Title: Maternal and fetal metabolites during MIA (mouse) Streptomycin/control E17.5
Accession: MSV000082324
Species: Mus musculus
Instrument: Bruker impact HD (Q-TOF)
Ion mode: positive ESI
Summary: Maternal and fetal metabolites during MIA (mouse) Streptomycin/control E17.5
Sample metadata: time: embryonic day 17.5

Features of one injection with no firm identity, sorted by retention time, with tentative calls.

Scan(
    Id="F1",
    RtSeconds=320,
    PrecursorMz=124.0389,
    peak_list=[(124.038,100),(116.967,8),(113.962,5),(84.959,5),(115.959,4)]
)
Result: Ion formula probably C6H6NO2+. This scan alone may not settle the call.

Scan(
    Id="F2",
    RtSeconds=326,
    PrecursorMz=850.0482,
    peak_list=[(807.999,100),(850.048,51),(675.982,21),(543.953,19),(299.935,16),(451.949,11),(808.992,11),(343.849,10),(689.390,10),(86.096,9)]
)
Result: Mass differences fit C3H6 to 807.999.

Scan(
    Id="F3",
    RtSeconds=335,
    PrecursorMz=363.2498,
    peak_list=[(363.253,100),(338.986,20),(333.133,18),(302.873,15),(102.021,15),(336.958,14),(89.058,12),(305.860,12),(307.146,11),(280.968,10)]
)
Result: Ion formula probably C20H36NaO4+. Another ion of the same compound would help confirm this. Some main peaks are unassigned, so the spectrum may be mixed.

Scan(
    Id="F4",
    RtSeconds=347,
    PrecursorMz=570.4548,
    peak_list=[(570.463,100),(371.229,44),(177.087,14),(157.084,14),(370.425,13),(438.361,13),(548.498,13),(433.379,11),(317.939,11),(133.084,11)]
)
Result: No annotation.

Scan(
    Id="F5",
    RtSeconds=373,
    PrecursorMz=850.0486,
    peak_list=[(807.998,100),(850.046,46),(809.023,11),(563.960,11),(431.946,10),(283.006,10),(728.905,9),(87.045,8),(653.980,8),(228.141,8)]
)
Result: Mass differences fit C3H6 to 807.998.

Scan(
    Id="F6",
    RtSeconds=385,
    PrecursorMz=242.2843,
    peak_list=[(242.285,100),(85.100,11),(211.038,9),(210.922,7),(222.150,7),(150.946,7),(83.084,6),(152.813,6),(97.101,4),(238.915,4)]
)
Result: Composition C16H36N+; not identified further.

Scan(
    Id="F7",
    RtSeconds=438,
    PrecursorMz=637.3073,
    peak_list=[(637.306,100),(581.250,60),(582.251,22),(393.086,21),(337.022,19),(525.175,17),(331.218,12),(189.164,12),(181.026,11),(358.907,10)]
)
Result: Ion formula probably C23H46N6NaO13+. This scan alone may not settle the call.
Peak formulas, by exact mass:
  637.306: C23H46N6NaO13+ (precursor)
  525.175: C15H30N6NaO13+ (C8H16 lost)
  189.164: C14H21+
Candidates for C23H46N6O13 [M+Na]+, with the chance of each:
  0.18 Neomycin, NCC1OC(OC2C(CO)OC(OC3C(O)C(N)CC(N)C3OC3OC(CN)C(O)C(O)C3N)C2O)C(N)C(O)C1O
  0.82 other

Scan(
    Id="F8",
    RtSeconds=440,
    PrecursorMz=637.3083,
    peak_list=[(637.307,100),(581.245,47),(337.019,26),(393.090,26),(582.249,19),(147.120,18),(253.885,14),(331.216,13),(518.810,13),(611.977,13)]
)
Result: Ion formula probably C23H46N6NaO13+. This scan alone may not settle the call.

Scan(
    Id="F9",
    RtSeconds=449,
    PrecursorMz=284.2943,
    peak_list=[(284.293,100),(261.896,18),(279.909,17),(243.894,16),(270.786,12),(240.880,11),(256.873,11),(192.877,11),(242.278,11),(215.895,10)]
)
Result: Ion formula probably C18H38NO+. This scan alone may not settle the call. Some main peaks are unassigned, so the spectrum may be mixed.

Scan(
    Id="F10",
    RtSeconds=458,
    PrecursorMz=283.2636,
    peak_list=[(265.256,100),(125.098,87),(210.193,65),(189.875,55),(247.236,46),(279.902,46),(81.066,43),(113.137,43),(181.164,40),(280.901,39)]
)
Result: Composition C18H35O2+; not identified further. Some main peaks are unassigned, so the spectrum may be mixed.

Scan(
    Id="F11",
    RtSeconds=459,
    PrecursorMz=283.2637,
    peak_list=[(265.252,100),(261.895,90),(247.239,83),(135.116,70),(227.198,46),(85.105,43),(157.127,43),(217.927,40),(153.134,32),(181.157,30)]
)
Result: Composition C18H35O2+; not identified further. Some main peaks are unassigned, so the spectrum may be mixed.

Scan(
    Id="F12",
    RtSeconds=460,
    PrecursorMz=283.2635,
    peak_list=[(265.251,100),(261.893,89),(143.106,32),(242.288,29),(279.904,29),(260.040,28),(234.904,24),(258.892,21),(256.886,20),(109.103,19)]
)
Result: A weak lead: FA 18:1, C18H34O2, [M+H]+. Some main peaks are unassigned, so the spectrum may be mixed.

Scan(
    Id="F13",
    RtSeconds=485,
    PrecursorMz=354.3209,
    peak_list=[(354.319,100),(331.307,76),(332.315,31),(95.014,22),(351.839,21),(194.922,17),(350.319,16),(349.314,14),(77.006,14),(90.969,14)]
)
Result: Unknown.

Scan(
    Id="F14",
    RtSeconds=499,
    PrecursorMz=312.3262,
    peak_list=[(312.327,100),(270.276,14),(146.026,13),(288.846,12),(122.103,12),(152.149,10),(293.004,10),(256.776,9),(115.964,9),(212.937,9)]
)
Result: Ion formula probably C20H42NO+. This scan alone may not settle the call.

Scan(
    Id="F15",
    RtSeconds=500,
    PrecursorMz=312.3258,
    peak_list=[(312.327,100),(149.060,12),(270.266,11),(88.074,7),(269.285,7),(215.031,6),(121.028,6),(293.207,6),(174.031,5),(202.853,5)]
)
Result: Ion formula probably C20H42NO+. This scan alone may not settle the call.

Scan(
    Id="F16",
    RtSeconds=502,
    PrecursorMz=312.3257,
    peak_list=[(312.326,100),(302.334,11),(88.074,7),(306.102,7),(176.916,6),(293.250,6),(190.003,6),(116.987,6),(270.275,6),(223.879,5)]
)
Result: Ion formula probably C20H42NO+. This scan alone may not settle the call.

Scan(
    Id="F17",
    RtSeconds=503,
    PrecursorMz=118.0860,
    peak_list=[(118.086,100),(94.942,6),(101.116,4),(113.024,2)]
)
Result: Ion formula probably C5H12NO2+.

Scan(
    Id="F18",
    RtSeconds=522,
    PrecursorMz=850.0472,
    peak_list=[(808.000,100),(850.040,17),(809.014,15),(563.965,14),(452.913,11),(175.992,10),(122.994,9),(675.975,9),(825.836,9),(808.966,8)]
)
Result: Mass differences fit C3H6 to 808.000.

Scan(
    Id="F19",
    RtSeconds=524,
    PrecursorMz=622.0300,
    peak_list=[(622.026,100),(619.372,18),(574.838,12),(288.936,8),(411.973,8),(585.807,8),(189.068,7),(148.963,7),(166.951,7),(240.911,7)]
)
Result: No confident match or formula.

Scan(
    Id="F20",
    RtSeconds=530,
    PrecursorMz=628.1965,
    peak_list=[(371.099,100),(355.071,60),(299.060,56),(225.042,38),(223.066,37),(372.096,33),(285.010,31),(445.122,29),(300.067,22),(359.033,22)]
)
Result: Reads as siloxane background ion.

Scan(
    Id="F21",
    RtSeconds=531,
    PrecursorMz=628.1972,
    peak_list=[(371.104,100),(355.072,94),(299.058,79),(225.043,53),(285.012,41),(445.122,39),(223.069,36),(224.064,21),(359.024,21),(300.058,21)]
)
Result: Reads as siloxane background ion.

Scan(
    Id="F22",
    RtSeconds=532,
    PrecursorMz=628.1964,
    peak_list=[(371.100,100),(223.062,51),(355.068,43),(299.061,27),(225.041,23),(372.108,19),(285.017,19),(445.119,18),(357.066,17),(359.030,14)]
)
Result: Reads as siloxane background ion.

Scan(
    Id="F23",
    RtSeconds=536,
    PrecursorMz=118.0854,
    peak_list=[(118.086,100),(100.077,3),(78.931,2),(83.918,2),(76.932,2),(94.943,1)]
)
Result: Ion formula probably C5H12NO2+. This scan alone may not settle the call.

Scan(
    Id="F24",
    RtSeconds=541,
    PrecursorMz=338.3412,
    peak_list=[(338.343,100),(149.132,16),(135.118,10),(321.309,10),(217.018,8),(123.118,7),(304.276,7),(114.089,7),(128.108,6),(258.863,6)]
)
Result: Ion formula probably C22H44NO+.

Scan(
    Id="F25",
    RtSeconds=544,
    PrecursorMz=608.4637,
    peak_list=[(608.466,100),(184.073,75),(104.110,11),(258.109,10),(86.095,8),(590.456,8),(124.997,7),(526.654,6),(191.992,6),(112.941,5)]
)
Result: Likely the lipid LPC 24:0 (C32H66NO7P, [M+H]+).
Peak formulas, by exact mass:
  608.466: C32H67NO7P+ (precursor)
  590.456: C32H65NO6P+ (H2O lost)
  258.109: C8H21NO6P+
  184.073: C5H15NO4P+

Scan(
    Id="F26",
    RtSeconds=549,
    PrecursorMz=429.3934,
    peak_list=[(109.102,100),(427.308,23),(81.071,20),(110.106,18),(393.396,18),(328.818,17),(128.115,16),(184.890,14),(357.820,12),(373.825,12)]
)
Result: Ion formula probably C26H53O4+.

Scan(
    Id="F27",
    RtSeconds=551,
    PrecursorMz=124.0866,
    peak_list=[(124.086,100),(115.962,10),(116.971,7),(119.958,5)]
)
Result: Ion formula probably C6H10N3+.

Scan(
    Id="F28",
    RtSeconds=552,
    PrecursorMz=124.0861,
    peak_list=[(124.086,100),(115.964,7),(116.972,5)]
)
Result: Composition C6H10N3+; not identified further. This scan alone may not settle the call.

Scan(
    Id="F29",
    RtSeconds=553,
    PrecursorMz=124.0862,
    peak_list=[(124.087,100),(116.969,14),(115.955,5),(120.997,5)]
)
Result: Reads as inorganic or metal-containing ion. This scan alone may not settle the call.

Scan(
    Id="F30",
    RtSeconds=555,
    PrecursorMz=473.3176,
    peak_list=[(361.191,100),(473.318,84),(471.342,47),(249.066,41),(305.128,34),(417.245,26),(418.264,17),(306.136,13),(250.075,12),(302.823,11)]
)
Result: C29H46O3P+; most likely C29H45O3P as [M+H]+. No structure assigned. Class: Benzene and substituted derivatives. This scan alone may not settle the call.
Peak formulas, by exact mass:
  473.318: C29H46O3P+ (precursor)
  361.191: C21H30O3P+ (C8H16 lost)
  305.128: C17H22O3P+ (C12H24 lost)
Candidates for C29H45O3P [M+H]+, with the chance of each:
  0.22 CC(C)(C)c1ccc(OP(C)(=O)Oc2ccc(C(C)(C)C)cc2C(C)(C)C)c(C(C)(C)C)c1
  0.12 bis(2,4-ditert-butylphenyl) methyl phosphite, COP(Oc1ccc(C(C)(C)C)cc1C(C)(C)C)Oc1ccc(C(C)(C)C)cc1C(C)(C)C
  0.10 Cc1cc(C(C)(C)C)c(OP(O)Oc2ccc(C(C)(C)C)cc2C(C)(C)C)c(C(C)(C)C)c1
  0.56 other

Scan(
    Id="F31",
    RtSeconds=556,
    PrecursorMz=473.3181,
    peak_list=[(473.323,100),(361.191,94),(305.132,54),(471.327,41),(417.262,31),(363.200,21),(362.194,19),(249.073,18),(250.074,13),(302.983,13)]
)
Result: Composition C29H46O3P+; not identified further. This scan alone may not settle the call.

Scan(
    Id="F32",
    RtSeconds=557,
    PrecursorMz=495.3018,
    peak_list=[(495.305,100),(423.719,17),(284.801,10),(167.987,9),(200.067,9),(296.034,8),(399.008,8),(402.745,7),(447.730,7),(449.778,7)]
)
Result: Composition C29H45NaO3P+; not identified further. Another ion of the same compound would help confirm this.

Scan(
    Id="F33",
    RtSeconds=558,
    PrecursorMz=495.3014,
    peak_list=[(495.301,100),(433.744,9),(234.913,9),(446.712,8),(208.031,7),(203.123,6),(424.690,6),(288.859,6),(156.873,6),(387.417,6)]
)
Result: Composition C29H45NaO3P+; not identified further. Another ion of the same compound would help confirm this.

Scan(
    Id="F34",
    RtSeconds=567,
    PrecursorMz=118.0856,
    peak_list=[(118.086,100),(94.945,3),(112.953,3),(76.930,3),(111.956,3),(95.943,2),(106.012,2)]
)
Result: Composition C5H12NO2+; not identified further. This scan alone may not settle the call.
